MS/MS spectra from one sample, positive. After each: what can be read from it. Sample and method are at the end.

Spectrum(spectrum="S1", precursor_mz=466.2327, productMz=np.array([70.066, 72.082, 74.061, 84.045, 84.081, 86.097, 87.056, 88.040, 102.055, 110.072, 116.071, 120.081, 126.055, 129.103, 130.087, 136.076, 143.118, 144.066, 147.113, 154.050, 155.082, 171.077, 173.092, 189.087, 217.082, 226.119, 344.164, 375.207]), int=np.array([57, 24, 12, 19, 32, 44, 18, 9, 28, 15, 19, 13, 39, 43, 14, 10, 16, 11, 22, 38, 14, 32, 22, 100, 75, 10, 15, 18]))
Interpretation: Low-mass fragments fit 173.092 C7H13N2O3+, 171.077 C7H11N2O3+, 147.113 C6H15N2O2+, 144.066 C6H10NO3+, 120.081 C8H10N+, 116.071 C5H10NO2+, 110.072 C5H8N3+, 102.055 C4H8NO2+, 88.040 C3H6NO2+, 87.056 C3H7N2O+, 86.097 C5H12N+, 84.081 C5H10N+, 84.045 C4H6NO+, 74.061 C3H8NO+, 72.082 C4H10N+, 70.066 C4H8N+. Often a marker: 86.097 (leucine or isoleucine immonium), 84.081 (lysine or pipecolate immonium), 84.045 (glutamate or glutamine fragment); isomers are possible. tR 7.3 min.

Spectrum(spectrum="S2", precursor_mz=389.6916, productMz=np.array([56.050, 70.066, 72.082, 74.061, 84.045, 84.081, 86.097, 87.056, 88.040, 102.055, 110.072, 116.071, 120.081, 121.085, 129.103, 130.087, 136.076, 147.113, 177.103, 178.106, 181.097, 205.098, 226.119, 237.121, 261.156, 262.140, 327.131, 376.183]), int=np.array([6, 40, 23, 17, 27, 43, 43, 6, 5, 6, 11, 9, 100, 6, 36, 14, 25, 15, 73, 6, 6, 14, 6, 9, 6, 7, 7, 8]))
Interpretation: Low-mass fragments fit 147.113 C6H15N2O2+, 120.081 C8H10N+, 116.071 C5H10NO2+, 110.072 C5H8N3+, 102.055 C4H8NO2+, 88.040 C3H6NO2+, 87.056 C3H7N2O+, 86.097 C5H12N+, 84.081 C5H10N+, 84.045 C4H6NO+, 74.061 C3H8NO+, 72.082 C4H10N+, 70.066 C4H8N+, 56.050 C3H6N+. Often a marker: 120.081 (phenylalanine immonium), 86.097 (leucine or isoleucine immonium), 84.081 (lysine or pipecolate immonium); isomers are possible. tR 7.3 min.

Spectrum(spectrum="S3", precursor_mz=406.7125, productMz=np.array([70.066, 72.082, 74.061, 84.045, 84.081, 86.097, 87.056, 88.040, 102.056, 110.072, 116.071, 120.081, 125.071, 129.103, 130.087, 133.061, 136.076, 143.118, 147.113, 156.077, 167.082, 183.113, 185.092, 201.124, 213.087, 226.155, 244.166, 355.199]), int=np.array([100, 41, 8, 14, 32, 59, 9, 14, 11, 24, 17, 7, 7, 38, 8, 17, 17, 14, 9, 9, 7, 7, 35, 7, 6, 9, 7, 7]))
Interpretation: Low-mass fragments fit 156.077 C6H10N3O2+, 147.113 C6H15N2O2+, 120.081 C8H10N+, 116.071 C5H10NO2+, 110.072 C5H8N3+, 102.056 C4H8NO2+, 88.040 C3H6NO2+, 87.056 C3H7N2O+, 86.097 C5H12N+, 84.081 C5H10N+, 84.045 C4H6NO+, 74.061 C3H8NO+, 72.082 C4H10N+, 70.066 C4H8N+. Often a marker: 110.072 (histidine immonium), 86.097 (leucine or isoleucine immonium), 84.081 (lysine or pipecolate immonium); isomers are possible. tR 7.3 min.

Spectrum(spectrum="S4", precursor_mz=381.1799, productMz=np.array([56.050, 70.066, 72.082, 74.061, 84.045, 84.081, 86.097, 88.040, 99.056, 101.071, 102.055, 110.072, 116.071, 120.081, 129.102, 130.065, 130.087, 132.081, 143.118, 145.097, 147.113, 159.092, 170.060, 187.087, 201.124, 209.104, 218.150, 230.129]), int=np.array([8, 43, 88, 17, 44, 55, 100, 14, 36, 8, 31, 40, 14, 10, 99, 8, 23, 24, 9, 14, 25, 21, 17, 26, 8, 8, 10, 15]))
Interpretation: Low-mass fragments fit 159.092 C10H11N2+, 147.113 C6H15N2O2+, 145.097 C6H13N2O2+, 132.081 C9H10N+, 130.065 C9H8N+, 120.081 C8H10N+, 116.071 C5H10NO2+, 110.072 C5H8N3+, 102.055 C4H8NO2+, 101.071 C4H9N2O+, 99.056 C4H7N2O+, 88.040 C3H6NO2+, 86.097 C5H12N+, 84.081 C5H10N+, 84.045 C4H6NO+, 74.061 C3H8NO+, 72.082 C4H10N+, 70.066 C4H8N+, 56.050 C3H6N+. Often a marker: 159.092 (tryptophan immonium), 110.072 (histidine immonium), 86.097 (leucine or isoleucine immonium); isomers are possible. Ranked ion formulas (unconfirmed): C22H25N2O4+ (91% of fragment height). tR 7.3 min.

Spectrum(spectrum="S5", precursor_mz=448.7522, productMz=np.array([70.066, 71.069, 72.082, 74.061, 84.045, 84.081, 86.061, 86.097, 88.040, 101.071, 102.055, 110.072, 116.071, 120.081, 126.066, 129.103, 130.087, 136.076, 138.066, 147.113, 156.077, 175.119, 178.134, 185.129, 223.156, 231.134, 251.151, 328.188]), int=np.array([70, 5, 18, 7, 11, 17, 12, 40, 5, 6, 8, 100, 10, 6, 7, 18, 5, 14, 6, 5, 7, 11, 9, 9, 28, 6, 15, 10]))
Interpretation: Low-mass fragments fit 156.077 C6H10N3O2+, 138.066 C6H8N3O+, 126.066 C5H8N3O+, 120.081 C8H10N+, 116.071 C5H10NO2+, 110.072 C5H8N3+, 102.055 C4H8NO2+, 101.071 C4H9N2O+, 88.040 C3H6NO2+, 86.097 C5H12N+, 86.061 C4H8NO+, 84.081 C5H10N+, 84.045 C4H6NO+, 74.061 C3H8NO+, 72.082 C4H10N+, 70.066 C4H8N+. Often a marker: 110.072 (histidine immonium), 86.097 (leucine or isoleucine immonium), 84.081 (lysine or pipecolate immonium); isomers are possible. tR 7.3 min.

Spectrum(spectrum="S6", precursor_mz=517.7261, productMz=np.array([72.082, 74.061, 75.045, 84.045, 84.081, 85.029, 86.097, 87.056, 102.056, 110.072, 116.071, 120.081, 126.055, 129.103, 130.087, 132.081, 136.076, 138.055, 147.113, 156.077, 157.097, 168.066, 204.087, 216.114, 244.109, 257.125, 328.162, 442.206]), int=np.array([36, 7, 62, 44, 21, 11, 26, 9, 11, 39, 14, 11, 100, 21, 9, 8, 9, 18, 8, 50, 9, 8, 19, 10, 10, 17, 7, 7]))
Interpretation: Low-mass fragments fit 156.077 C6H10N3O2+, 147.113 C6H15N2O2+, 132.081 C9H10N+, 120.081 C8H10N+, 116.071 C5H10NO2+, 110.072 C5H8N3+, 102.056 C4H8NO2+, 87.056 C3H7N2O+, 86.097 C5H12N+, 85.029 C4H5O2+, 84.081 C5H10N+, 84.045 C4H6NO+, 75.045 C3H7O2+, 74.061 C3H8NO+, 72.082 C4H10N+. Often a marker: 110.072 (histidine immonium), 86.097 (leucine or isoleucine immonium), 84.081 (lysine or pipecolate immonium); isomers are possible. tR 7.3 min.

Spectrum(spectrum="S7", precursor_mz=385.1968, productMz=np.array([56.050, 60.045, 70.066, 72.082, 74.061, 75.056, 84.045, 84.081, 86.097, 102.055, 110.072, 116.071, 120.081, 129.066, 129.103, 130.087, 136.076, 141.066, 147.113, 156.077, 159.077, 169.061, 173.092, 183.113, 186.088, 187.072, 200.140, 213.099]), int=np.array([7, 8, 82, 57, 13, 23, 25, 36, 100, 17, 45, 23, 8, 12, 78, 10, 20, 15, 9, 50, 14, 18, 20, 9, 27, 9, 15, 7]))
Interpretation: Low-mass fragments fit 173.092 C7H13N2O3+, 169.061 C7H9N2O3+, 159.077 C6H11N2O3+, 156.077 C6H10N3O2+, 147.113 C6H15N2O2+, 141.066 C6H9N2O2+, 129.066 C5H9N2O2+, 120.081 C8H10N+, 116.071 C5H10NO2+, 110.072 C5H8N3+, 102.055 C4H8NO2+, 86.097 C5H12N+, 84.081 C5H10N+, 84.045 C4H6NO+, 75.056 C2H7N2O+, 74.061 C3H8NO+, 72.082 C4H10N+, 70.066 C4H8N+, 60.045 C2H6NO+, 56.050 C3H6N+. Often a marker: 110.072 (histidine immonium), 86.097 (leucine or isoleucine immonium), 84.081 (lysine or pipecolate immonium); isomers are possible. tR 7.3 min.

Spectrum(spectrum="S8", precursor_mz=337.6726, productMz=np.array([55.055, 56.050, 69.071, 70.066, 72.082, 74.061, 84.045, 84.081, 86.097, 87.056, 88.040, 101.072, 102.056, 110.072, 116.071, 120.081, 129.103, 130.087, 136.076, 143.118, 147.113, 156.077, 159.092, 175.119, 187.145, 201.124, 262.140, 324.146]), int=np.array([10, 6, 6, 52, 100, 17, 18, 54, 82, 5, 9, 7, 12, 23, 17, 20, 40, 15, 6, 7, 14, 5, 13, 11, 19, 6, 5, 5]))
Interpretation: Low-mass fragments fit 120.081 C8H10N+, 116.071 C5H10NO2+, 110.072 C5H8N3+, 102.056 C4H8NO2+, 101.072 C4H9N2O+, 88.040 C3H6NO2+, 87.056 C3H7N2O+, 86.097 C5H12N+, 84.081 C5H10N+, 84.045 C4H6NO+, 74.061 C3H8NO+, 72.082 C4H10N+, 70.066 C4H8N+, 69.071 C5H9+, 56.050 C3H6N+, 55.055 C4H7+. Often a marker: 120.081 (phenylalanine immonium), 110.072 (histidine immonium), 86.097 (leucine or isoleucine immonium); isomers are possible. tR 7.3 min.

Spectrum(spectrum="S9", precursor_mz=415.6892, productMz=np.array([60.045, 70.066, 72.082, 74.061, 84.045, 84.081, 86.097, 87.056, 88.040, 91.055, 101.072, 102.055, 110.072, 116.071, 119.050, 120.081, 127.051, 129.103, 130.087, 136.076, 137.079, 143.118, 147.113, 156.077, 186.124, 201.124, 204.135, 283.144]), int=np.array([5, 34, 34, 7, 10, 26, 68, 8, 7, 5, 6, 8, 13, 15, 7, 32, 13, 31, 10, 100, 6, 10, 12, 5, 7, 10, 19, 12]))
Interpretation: Low-mass fragments fit 147.113 C6H15N2O2+, 127.051 C5H7N2O2+, 120.081 C8H10N+, 116.071 C5H10NO2+, 110.072 C5H8N3+, 102.055 C4H8NO2+, 101.072 C4H9N2O+, 88.040 C3H6NO2+, 87.056 C3H7N2O+, 86.097 C5H12N+, 84.081 C5H10N+, 84.045 C4H6NO+, 74.061 C3H8NO+, 72.082 C4H10N+, 70.066 C4H8N+. Often a marker: 120.081 (phenylalanine immonium), 86.097 (leucine or isoleucine immonium), 84.081 (lysine or pipecolate immonium); isomers are possible. tR 7.4 min.

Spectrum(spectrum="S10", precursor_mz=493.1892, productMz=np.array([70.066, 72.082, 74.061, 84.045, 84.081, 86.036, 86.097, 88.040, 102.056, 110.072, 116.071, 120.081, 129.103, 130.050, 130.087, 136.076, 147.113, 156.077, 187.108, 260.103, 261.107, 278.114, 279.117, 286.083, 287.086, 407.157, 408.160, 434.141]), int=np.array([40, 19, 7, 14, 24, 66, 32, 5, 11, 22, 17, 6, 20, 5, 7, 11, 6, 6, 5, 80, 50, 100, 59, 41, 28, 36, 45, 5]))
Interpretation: Low-mass fragments fit 156.077 C6H10N3O2+, 147.113 C6H15N2O2+, 130.050 C5H8NO3+, 120.081 C8H10N+, 116.071 C5H10NO2+, 110.072 C5H8N3+, 102.056 C4H8NO2+, 88.040 C3H6NO2+, 86.097 C5H12N+, 84.081 C5H10N+, 84.045 C4H6NO+, 74.061 C3H8NO+, 72.082 C4H10N+, 70.066 C4H8N+. Often a marker: 110.072 (histidine immonium), 86.097 (leucine or isoleucine immonium), 84.081 (lysine or pipecolate immonium); isomers are possible. tR 7.4 min.

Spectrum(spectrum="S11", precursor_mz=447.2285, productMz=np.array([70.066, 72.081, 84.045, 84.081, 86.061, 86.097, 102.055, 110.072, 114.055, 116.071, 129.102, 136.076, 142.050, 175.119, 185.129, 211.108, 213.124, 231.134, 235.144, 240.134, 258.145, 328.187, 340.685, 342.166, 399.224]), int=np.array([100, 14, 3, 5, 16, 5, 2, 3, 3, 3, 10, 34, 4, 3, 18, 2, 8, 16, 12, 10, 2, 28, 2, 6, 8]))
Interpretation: Low-mass fragments fit 86.097 C5H12N+, 86.061 C4H8NO+, 72.081 C4H10N+, 70.066 C4H8N+. Often a marker: 70.066 (proline immonium); isomers are possible. tR 7.4 min.

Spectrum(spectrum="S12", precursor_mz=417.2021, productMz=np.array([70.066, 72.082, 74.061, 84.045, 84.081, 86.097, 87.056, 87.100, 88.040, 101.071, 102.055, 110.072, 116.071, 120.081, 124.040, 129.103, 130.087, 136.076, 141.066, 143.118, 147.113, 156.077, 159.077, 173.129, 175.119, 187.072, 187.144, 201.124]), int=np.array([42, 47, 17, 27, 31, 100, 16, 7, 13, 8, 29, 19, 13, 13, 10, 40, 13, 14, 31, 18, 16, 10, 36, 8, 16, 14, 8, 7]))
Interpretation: Ranked ion formulas (unconfirmed): C22H29N2O6+ (92% of fragment height). If right, neutral C22H28N2O6, [M+H]+. If C22H29N2O6+: assigned ions: 201.124 C9H17N2O3+, 187.144 C9H19N2O2+, 187.072 C7H11N2O4+, 173.129 C8H17N2O2+, 159.077 C6H11N2O3+, 147.113 C6H15N2O2+, 143.118 C7H15N2O+, 141.066 C6H9N2O2+, 136.076 C8H10NO+, 130.087 C6H12NO2+, 129.103 C6H13N2O+, 124.040 C6H6NO2+, 120.081 C8H10N+, 116.071 C5H10NO2+, 102.055 C4H8NO2+, 101.071 C4H9N2O+, 88.040 C3H6NO2+, 87.056 C3H7N2O+, 86.097 C5H12N+, 84.081 C5H10N+, 84.045 C4H6NO+, 74.061 C3H8NO+, 72.082 C4H10N+, 70.066 C4H8N+. tR 7.4 min.

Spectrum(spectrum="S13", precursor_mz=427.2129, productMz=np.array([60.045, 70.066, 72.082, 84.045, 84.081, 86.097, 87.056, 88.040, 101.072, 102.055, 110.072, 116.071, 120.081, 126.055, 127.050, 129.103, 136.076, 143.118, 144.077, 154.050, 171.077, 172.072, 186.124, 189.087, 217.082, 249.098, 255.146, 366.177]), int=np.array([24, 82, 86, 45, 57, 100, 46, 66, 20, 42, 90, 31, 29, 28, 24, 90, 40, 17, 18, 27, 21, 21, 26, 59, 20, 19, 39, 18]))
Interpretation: Low-mass fragments fit 172.072 C6H10N3O3+, 171.077 C7H11N2O3+, 144.077 C5H10N3O2+, 127.050 C5H7N2O2+, 120.081 C8H10N+, 116.071 C5H10NO2+, 110.072 C5H8N3+, 102.055 C4H8NO2+, 101.072 C4H9N2O+, 88.040 C3H6NO2+, 87.056 C3H7N2O+, 86.097 C5H12N+, 84.081 C5H10N+, 84.045 C4H6NO+, 72.082 C4H10N+, 70.066 C4H8N+, 60.045 C2H6NO+. Often a marker: 120.081 (phenylalanine immonium), 110.072 (histidine immonium), 86.097 (leucine or isoleucine immonium); isomers are possible. Ranked ion formulas (unconfirmed): C18H31N6O4S+ (100% of fragment height). tR 7.4 min.

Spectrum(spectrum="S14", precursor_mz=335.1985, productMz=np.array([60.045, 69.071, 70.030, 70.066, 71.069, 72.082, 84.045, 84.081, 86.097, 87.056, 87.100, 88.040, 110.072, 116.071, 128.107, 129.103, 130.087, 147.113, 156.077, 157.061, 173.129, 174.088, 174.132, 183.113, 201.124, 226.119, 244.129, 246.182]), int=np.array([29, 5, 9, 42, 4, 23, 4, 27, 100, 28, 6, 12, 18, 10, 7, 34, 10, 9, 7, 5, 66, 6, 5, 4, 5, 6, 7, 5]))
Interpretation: Low-mass fragments fit 147.113 C6H15N2O2+, 116.071 C5H10NO2+, 110.072 C5H8N3+, 88.040 C3H6NO2+, 87.056 C3H7N2O+, 86.097 C5H12N+, 84.081 C5H10N+, 72.082 C4H10N+, 70.066 C4H8N+, 70.030 C3H4NO+, 69.071 C5H9+, 60.045 C2H6NO+. Often a marker: 110.072 (histidine immonium), 84.081 (lysine or pipecolate immonium), 70.066 (proline immonium); isomers are possible. tR 7.4 min.

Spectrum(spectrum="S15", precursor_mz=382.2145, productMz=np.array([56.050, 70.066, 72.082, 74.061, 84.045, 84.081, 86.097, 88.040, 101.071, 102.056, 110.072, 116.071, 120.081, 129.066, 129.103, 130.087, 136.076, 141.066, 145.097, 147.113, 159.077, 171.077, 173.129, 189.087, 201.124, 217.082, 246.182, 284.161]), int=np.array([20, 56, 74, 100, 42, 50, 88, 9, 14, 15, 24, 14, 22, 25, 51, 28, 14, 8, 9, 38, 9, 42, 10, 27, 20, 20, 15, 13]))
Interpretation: Low-mass fragments fit 171.077 C7H11N2O3+, 159.077 C6H11N2O3+, 147.113 C6H15N2O2+, 145.097 C6H13N2O2+, 141.066 C6H9N2O2+, 129.066 C5H9N2O2+, 120.081 C8H10N+, 116.071 C5H10NO2+, 110.072 C5H8N3+, 102.056 C4H8NO2+, 101.071 C4H9N2O+, 88.040 C3H6NO2+, 86.097 C5H12N+, 84.081 C5H10N+, 84.045 C4H6NO+, 74.061 C3H8NO+, 72.082 C4H10N+, 70.066 C4H8N+, 56.050 C3H6N+. Often a marker: 120.081 (phenylalanine immonium), 110.072 (histidine immonium), 86.097 (leucine or isoleucine immonium); isomers are possible. tR 7.4 min.

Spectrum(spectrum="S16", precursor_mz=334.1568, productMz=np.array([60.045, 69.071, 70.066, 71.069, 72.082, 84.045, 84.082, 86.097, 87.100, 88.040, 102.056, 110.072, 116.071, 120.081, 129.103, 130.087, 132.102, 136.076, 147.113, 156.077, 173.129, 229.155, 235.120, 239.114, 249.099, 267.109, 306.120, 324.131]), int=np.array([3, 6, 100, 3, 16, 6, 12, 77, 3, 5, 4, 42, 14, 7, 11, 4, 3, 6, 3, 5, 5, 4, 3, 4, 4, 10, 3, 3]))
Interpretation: Low-mass fragments fit 120.081 C8H10N+, 116.071 C5H10NO2+, 110.072 C5H8N3+, 86.097 C5H12N+, 84.082 C5H10N+, 84.045 C4H6NO+, 72.082 C4H10N+, 70.066 C4H8N+, 69.071 C5H9+. Often a marker: 110.072 (histidine immonium), 86.097 (leucine or isoleucine immonium), 70.066 (proline immonium); isomers are possible. tR 7.4 min.

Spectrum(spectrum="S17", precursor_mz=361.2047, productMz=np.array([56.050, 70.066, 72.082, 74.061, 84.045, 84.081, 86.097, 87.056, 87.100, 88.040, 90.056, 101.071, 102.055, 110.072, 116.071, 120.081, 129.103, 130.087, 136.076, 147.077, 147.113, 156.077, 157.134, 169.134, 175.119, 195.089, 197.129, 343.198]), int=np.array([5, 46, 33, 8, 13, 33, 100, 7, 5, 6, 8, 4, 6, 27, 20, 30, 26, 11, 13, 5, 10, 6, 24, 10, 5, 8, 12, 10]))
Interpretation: Low-mass fragments fit 156.077 C6H10N3O2+, 147.113 C6H15N2O2+, 147.077 C5H11N2O3+, 120.081 C8H10N+, 116.071 C5H10NO2+, 110.072 C5H8N3+, 102.055 C4H8NO2+, 90.056 C3H8NO2+, 88.040 C3H6NO2+, 87.056 C3H7N2O+, 86.097 C5H12N+, 84.081 C5H10N+, 84.045 C4H6NO+, 74.061 C3H8NO+, 72.082 C4H10N+, 70.066 C4H8N+. Often a marker: 120.081 (phenylalanine immonium), 110.072 (histidine immonium), 86.097 (leucine or isoleucine immonium); isomers are possible. tR 7.4 min.

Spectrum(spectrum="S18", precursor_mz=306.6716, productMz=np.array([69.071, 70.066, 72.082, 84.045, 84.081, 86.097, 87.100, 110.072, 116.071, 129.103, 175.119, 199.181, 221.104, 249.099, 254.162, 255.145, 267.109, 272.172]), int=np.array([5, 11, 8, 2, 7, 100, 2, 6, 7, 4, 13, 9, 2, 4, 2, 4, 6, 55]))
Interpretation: Low-mass fragments fit 86.097 C5H12N+, 84.081 C5H10N+, 72.082 C4H10N+, 70.066 C4H8N+, 69.071 C5H9+. Often a marker: 86.097 (leucine or isoleucine immonium); isomers are possible. tR 7.5 min.

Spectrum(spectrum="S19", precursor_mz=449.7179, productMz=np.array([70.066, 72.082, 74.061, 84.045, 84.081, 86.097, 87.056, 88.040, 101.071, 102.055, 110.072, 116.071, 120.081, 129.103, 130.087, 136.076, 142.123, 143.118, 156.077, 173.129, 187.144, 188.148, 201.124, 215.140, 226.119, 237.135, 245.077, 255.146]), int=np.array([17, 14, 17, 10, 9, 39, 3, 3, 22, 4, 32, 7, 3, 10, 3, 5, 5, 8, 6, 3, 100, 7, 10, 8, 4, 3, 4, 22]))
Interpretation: Low-mass fragments fit 156.077 C6H10N3O2+, 116.071 C5H10NO2+, 110.072 C5H8N3+, 101.071 C4H9N2O+, 86.097 C5H12N+, 84.081 C5H10N+, 84.045 C4H6NO+, 74.061 C3H8NO+, 72.082 C4H10N+, 70.066 C4H8N+. Often a marker: 110.072 (histidine immonium), 86.097 (leucine or isoleucine immonium), 70.066 (proline immonium); isomers are possible. tR 7.5 min.

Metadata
Organism or sample type: Mus musculus
Mass spectrometer: Q-Exactive
Study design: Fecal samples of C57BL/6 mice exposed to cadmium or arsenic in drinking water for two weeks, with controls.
Method: nanoLC Q-Exactive positive DDA
Strain: C57BL/6
Material: feces
Time: 2 weeks exposure
Medium: drinking water
Study: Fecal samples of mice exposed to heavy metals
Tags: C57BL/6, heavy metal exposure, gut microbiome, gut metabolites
